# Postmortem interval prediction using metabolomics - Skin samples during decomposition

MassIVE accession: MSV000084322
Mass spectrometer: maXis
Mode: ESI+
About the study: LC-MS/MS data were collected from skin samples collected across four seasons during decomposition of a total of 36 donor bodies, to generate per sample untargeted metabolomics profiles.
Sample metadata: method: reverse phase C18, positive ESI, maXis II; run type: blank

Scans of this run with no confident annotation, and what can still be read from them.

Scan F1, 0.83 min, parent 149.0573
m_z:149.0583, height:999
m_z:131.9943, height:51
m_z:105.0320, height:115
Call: Ion formula probably C7H10NaO2+. Estimated probability 0.57.

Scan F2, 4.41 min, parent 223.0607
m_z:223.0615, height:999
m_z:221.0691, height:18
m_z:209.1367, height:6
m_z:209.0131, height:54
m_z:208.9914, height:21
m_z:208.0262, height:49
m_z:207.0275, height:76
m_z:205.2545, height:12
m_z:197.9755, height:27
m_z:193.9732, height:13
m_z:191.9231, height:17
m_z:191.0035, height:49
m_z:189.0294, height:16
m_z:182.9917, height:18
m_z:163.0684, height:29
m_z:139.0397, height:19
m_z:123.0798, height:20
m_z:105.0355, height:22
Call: Likely siloxane background ion. This scan alone may not settle the call. Estimated probability 0.93.

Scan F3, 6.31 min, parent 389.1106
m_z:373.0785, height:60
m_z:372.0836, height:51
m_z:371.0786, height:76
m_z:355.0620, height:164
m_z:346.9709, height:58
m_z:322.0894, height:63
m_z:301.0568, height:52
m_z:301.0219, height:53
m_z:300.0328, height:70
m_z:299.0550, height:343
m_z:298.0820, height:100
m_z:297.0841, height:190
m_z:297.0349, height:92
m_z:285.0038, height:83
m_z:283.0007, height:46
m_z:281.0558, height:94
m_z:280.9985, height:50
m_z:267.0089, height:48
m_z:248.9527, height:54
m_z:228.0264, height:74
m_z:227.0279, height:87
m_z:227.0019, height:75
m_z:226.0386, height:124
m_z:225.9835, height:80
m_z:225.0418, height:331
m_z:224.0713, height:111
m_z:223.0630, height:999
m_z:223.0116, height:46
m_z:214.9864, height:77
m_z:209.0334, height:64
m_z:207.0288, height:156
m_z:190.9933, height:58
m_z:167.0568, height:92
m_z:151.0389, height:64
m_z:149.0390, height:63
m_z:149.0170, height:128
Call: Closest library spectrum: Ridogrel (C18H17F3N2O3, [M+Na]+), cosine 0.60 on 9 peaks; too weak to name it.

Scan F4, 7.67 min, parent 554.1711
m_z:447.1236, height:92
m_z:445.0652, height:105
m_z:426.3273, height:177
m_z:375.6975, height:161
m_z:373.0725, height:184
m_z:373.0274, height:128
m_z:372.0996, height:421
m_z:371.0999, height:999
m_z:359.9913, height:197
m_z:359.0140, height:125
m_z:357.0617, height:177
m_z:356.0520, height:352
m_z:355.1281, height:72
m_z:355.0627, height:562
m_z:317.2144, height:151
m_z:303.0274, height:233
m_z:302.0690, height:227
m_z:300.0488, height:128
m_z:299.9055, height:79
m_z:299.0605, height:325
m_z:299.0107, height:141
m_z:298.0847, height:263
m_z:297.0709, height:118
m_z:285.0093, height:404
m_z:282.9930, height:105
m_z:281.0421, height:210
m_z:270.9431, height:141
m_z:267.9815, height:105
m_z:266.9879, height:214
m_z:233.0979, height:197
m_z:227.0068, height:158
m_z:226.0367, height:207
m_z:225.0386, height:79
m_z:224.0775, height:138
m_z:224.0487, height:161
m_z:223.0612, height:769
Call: [M+Na]+ of C26H30FN3O6S; probably Aseripide, CC(C(=O)O)c1cccc(NC(=O)NCC(=O)N2C(C(=O)OC(C)(C)C)CSC2c2ccccc2F)c1 or a near isomer. Likely class: Carboxylic acids and derivatives. Estimated probability 0.75.
Possible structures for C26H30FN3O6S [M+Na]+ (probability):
Aseripide, CC(C(=O)O)c1cccc(NC(=O)NCC(=O)N2C(C(=O)OC(C)(C)C)CSC2c2ccccc2F)c1: 43%
something else: 57%
Annotated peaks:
359.9913: C14H8FNNaO6S+ (loss of C12H22N2)

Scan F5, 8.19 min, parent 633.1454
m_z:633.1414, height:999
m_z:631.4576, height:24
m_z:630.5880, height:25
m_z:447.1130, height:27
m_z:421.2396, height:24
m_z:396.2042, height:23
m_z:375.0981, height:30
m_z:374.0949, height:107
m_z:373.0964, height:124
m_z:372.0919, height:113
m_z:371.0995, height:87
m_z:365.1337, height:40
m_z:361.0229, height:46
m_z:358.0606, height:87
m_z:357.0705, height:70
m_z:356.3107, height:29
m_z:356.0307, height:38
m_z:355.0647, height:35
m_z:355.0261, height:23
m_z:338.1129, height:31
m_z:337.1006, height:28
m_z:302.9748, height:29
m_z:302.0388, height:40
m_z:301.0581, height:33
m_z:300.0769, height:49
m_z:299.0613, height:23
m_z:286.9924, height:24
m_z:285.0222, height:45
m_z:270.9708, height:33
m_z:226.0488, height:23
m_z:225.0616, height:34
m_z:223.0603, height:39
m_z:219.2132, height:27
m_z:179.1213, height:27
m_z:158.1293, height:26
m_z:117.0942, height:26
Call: Ion formula probably C27H30NaO16+. This scan alone may not settle the call. Estimated probability 0.76.
Annotated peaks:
225.0616: C7H13O8+
301.0581: C12H13O9+
365.1337: C20H22NaO5+
371.0995: C16H19O10+
633.1414: C27H30NaO16+ precursor

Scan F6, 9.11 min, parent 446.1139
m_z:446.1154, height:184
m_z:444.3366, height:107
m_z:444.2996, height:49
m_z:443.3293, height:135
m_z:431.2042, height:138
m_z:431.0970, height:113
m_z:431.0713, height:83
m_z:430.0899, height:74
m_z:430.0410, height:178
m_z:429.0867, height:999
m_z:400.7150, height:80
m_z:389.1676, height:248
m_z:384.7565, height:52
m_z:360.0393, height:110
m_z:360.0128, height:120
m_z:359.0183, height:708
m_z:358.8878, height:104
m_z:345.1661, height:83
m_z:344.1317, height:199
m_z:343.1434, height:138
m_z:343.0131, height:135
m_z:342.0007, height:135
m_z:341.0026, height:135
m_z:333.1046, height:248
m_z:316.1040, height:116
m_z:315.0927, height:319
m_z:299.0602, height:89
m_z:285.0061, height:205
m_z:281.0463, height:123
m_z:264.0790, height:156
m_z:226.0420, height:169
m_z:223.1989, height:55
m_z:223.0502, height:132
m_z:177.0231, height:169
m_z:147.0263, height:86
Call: Neutral losses: NH3 to 429.0867.
